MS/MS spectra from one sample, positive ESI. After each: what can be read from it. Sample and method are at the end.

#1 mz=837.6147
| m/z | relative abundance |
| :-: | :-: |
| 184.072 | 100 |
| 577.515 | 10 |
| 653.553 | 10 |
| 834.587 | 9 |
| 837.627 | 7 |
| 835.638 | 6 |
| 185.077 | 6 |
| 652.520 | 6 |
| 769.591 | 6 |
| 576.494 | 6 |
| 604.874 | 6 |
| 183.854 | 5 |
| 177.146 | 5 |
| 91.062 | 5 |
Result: Tentative composition C47H86N2O8P+. RT = 9.1 min.
Fragment ions: 576.494: C36H66NO4+

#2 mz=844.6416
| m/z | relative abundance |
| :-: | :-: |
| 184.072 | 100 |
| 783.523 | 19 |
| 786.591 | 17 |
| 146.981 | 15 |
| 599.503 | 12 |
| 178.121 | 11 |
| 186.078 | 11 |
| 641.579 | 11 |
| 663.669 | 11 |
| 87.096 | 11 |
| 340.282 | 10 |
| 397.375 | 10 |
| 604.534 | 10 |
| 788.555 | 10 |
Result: A weak lead: PS 41:0, C47H92NO10P, [M+H-H2O]+. RT = 9.1 min.
Fragment ions: 178.121: C11H16NO+; 340.282: C20H38NO3+; 786.591: C44H85NO8P+ loss of C3H6O

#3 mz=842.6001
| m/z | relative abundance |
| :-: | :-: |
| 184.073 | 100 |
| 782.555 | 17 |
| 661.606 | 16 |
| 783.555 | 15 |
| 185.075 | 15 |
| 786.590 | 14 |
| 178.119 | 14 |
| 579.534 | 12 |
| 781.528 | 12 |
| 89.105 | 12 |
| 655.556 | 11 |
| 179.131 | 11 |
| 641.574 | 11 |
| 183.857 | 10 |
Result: No confident formula. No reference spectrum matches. RT = 9.2 min

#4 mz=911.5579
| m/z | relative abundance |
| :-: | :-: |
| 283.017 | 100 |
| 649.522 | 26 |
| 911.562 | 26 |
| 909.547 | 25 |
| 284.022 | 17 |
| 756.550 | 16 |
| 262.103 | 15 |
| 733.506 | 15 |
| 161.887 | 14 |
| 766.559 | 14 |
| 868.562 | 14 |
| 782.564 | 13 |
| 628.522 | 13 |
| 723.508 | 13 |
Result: A weak lead: PI 38:3, C47H85O13P, [M+Na]+. RT = 8.3 min

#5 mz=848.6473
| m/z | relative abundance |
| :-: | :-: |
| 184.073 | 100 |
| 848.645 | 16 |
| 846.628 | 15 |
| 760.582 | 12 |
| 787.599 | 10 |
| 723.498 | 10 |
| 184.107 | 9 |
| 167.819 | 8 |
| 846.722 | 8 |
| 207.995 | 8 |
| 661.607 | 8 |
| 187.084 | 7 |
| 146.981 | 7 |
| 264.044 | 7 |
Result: Tentative composition C48H92NNaO7P+. Another ion of the same compound would help confirm this. RT = 9.0 min.
Fragment ions: 146.981: C2H5NaO4P+; 787.599: C46H85NaO6P+ loss of C2H7NO; 848.645: precursor

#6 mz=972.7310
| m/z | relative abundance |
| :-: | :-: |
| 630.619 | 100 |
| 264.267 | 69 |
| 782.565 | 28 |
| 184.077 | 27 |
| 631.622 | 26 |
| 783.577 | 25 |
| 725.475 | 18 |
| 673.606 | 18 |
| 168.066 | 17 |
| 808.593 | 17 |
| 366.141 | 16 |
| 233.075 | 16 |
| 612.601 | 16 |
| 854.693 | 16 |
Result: Probably Hex2Cer 42:2;O2, C54H101NO13, as [M+H]+. RT = 8.0 min.
Fragment ions: 168.066: C8H10NO3+; 264.267: C18H34N+; 366.141: C14H24NO10+; 612.601: C42H78NO+; 630.619: C42H80NO2+; 673.606: C44H81O4+; 782.565: C40H80NO13+; 783.577: C41H83O13+; 854.693: C46H96NO12+

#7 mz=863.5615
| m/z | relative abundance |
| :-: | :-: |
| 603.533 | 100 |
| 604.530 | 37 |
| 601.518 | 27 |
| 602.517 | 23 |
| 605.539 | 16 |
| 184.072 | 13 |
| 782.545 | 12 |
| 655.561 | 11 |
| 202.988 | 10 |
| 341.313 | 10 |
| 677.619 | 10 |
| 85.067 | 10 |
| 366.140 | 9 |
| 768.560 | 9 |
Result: Tentative composition C45H84O13P+. RT = 7.9 min.
Fragment ions: 601.518: C39H69O4+; 603.533: C39H71O4+

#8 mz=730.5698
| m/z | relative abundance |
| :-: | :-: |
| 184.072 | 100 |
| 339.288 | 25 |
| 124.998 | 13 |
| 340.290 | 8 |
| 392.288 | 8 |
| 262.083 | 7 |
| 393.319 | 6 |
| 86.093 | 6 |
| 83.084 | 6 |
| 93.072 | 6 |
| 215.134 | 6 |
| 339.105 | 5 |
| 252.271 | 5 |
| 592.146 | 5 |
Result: Tentative composition C41H81NO7P+. RT = 6.6 min.
Fragment ions: 262.083: C10H17NO5P+; 339.288: C21H39O3+; 392.288: C20H43NO4P+

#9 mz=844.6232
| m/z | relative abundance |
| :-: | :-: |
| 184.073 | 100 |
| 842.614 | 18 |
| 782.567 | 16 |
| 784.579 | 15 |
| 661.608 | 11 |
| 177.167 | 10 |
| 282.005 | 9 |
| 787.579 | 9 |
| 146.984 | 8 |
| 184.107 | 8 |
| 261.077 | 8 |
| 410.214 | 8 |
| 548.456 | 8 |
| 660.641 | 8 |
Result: Tentative composition C48H88NNaO7P+. Another ion of the same compound would help confirm this. RT = 9.0 min.
Fragment ions: 146.984: C4H4O4P+

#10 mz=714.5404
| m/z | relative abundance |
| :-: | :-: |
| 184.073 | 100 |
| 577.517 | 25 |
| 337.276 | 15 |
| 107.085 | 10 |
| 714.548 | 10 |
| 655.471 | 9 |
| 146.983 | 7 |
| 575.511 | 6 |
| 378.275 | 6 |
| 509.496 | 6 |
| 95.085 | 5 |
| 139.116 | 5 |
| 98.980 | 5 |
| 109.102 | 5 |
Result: Tentative composition C38H78NNaO7P+. Another ion of the same compound would help confirm this. RT = 9.0 min.
Fragment ions: 95.085: C7H11+; 107.085: C8H11+; 109.102: C8H13+; 655.471: C35H69NaO7P+ loss of C3H9N

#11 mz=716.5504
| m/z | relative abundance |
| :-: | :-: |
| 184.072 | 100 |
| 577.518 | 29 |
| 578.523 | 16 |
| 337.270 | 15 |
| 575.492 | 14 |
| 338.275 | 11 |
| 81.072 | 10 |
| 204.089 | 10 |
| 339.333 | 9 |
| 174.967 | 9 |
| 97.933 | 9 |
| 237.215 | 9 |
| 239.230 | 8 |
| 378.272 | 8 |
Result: No confident formula. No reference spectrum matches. RT = 7.5 min

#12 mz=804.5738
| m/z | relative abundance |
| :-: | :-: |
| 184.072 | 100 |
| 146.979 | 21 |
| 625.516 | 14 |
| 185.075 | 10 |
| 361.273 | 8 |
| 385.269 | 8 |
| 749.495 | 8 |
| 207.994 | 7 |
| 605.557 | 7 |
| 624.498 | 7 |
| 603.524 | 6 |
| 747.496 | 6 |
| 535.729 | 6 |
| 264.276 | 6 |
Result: Tentative composition C43H83NO10P+. Likely class: Glycerophospholipids. RT = 8.2 min.
Fragment ions: 361.273: C23H37O3+; 385.269: C18H42O6P+; 605.557: C36H78O4P+

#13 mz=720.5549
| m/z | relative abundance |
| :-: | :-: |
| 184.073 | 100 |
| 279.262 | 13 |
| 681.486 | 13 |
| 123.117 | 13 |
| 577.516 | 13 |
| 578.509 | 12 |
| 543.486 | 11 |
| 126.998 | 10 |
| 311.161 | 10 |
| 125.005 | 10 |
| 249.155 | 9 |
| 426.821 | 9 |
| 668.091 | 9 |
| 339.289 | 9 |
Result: Tentative composition C39H79NO8P+. Likely class: Glycerophospholipids. RT = 7.2 min.
Fragment ions: 123.117: C9H15+; 339.289: C21H39O3+; 543.486: C33H68O3P+; 577.516: C37H69O4+; 578.509: C36H68NO4+

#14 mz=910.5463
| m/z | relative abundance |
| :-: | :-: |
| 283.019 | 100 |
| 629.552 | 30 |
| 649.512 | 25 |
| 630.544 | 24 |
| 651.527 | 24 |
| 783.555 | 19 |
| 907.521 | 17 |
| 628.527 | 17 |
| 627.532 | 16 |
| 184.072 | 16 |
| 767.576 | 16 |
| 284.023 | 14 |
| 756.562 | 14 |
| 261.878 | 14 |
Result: A weak lead: PI 38:4, C47H83O13P, [M+Na]+. The selected precursor is its M+1 isotope peak. RT = 8.6 min

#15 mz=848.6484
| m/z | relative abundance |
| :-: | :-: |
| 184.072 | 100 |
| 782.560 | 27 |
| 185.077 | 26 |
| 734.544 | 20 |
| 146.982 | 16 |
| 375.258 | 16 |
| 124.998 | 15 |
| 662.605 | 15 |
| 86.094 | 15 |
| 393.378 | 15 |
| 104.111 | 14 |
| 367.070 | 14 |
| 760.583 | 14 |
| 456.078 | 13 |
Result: Tentative composition C48H92NNaO7P+. Another ion of the same compound would help confirm this. RT = 8.4 min.
Fragment ions: 146.982: C2H5NaO4P+; 734.544: C41H78NNaO6P+

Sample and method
Instrument: maXis
Study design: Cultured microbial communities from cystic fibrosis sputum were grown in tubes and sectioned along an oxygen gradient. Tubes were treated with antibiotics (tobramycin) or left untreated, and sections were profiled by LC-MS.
Run type: blank
Study: 3D WinCF Tubes
